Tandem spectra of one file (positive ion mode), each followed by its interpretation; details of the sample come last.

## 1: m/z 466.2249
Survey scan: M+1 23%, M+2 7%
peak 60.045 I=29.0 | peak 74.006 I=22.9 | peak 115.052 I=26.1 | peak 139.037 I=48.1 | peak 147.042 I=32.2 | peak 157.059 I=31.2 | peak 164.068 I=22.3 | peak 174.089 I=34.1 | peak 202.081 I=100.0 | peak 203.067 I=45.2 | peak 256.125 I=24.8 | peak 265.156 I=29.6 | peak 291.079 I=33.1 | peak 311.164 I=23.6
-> Small ions: 157.059 C6H9N2O3+, 139.037 C7H7O3+. No formula scored well. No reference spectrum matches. It comes off at 6.7 min. CE 20.

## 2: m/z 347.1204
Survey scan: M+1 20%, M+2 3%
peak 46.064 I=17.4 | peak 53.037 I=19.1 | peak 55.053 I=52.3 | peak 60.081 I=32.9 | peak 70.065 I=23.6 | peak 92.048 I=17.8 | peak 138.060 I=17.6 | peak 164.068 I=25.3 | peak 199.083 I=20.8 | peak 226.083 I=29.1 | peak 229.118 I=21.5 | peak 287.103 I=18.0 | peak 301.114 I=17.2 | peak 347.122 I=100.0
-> Best ion formula, uncertain: C17H19N2O6+. The call may need more than this one scan. It comes off at 6.7 min. CE 20.

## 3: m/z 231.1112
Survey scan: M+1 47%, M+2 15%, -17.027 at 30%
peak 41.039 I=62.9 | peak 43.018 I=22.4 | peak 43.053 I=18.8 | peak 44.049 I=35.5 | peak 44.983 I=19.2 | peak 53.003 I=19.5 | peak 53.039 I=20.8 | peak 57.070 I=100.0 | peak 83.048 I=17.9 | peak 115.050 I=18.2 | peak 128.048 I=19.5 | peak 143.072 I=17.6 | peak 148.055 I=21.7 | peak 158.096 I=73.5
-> Small ions: 128.048 C9H6N+, 83.048 C5H7O+, 53.039 C4H5+, 44.049 C2H6N+, 43.053 C3H7+, 43.018 C2H3O+, 41.039 C3H5+. No formula scored well. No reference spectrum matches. It comes off at 6.8 min. CE 20.

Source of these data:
Organism: Homo sapiens
Mass spectrometer: Bruker TIMS tof MS
Sample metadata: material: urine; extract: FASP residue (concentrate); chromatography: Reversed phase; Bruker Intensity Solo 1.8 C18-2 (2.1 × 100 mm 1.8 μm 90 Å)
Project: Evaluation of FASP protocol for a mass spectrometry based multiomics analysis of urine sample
